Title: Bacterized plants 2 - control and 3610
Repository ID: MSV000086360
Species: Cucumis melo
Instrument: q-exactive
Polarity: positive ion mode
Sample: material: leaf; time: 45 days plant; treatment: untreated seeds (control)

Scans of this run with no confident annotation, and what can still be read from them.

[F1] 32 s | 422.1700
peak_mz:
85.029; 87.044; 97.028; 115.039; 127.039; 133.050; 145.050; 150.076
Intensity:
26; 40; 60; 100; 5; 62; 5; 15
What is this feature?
Low-mass fragments fit 150.076 C5H12NO4+, 133.050 C5H9O4+, 127.039 C6H7O3+, 115.039 C5H7O3+, 97.028 C5H5O2+, 87.044 C4H7O2+, 85.029 C4H5O2+. Formula: undetermined. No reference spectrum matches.

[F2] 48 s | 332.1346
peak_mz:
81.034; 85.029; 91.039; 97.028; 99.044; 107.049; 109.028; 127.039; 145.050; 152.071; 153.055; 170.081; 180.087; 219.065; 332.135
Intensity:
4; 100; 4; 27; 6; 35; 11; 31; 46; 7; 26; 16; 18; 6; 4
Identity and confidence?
[M+NH4]+ of C14H18O8; a weak lead is O=C(O)Cc1ccc(OC2OC(CO)C(O)C(O)C2O)cc1 or something close to it. Likely class: Organooxygen compounds. Confidence 0.51.
Peak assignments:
  m/z 332.135 C14H22NO8+ precursor
  m/z 219.065 C12H11O4+
  m/z 180.087 C6H14NO5+
  m/z 170.081 C8H12NO3+
  m/z 153.055 C8H9O3+
  m/z 152.071 C8H10NO2+
  m/z 145.050 C6H9O4+
  m/z 127.039 C6H7O3+
  m/z 109.028 C6H5O2+
  m/z 107.049 C7H7O+
  m/z 99.044 C5H7O2+
  m/z 97.028 C5H5O2+
  m/z 91.039 C3H7O3+
  m/z 85.029 C4H5O2+
  m/z 81.034 C5H5O+
Ranked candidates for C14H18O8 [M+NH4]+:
  O=C(O)Cc1ccc(OC2OC(CO)C(O)C(O)C2O)cc1 (25%)
  O=C(Cc1ccc(O)cc1)OC1OC(CO)C(O)C(O)C1O (in silico) (5%)
  2-Hydroxyphenylacetic acid O-b-glucoside, O=C(O)Cc1ccccc1OC1OC(CO)C(O)C(O)C1O (4%)
  Mandelic acid O-Glucopyranoside, O=C(O)C(OC1OC(CO)C(O)C(O)C1O)c1ccccc1 (4%)
  not listed (62%)

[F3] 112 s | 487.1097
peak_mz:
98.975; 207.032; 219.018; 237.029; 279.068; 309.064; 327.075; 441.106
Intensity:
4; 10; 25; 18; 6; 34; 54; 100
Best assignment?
Reads as metal adduct ion. Confidence 0.55.

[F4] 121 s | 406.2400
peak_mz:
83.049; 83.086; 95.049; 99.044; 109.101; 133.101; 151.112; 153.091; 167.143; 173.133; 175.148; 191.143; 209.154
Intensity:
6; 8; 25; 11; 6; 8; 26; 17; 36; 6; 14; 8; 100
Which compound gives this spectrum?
Low-mass fragments fit 173.133 C13H17+, 167.143 C11H19O+, 151.112 C10H15O+, 133.101 C10H13+, 109.101 C8H13+, 99.044 C5H7O2+, 95.049 C6H7O+, 83.086 C6H11+, 83.049 C5H7O+. Tentative formulas, best first: C23H36NO3S+ (98% of fragment height). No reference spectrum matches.

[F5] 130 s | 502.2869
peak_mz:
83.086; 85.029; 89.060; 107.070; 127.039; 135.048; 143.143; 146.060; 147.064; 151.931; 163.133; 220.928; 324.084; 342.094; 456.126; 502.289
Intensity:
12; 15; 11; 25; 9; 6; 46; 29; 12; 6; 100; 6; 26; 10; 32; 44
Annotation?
Low-mass fragments fit 163.133 C8H19O3+, 143.143 C9H19O+, 127.039 C6H7O3+, 107.070 C4H11O3+, 89.060 C4H9O2+, 85.029 C4H5O2+, 83.086 C6H11+. Formula: undetermined. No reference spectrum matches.

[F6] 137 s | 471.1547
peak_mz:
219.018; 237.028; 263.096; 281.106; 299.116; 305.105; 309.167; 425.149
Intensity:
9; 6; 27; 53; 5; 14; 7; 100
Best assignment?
Neutral losses: CH2O2 to 425.149. Tentative formulas, best first: C19H27N4O8S+ (91% of fragment height). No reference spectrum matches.

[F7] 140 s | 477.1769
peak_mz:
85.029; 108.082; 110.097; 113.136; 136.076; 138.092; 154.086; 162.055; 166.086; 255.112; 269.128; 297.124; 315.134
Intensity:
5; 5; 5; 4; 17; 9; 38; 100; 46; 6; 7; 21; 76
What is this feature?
Low-mass fragments fit 154.086 C8H12NO2+, 138.092 C8H12NO+, 136.076 C8H10NO+, 85.029 C4H5O2+. Commonly read as 136.076 (tyrosine immonium), though other structures fit. Tentative formulas, best first: C25H25N4O6+ (92% of fragment height). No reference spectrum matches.

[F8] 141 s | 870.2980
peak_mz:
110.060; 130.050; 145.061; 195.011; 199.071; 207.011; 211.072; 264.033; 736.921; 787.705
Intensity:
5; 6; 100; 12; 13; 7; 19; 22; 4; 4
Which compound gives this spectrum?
Low-mass fragments fit 145.061 C5H9N2O3+, 130.050 C5H8NO3+. Formula: undetermined. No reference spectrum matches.
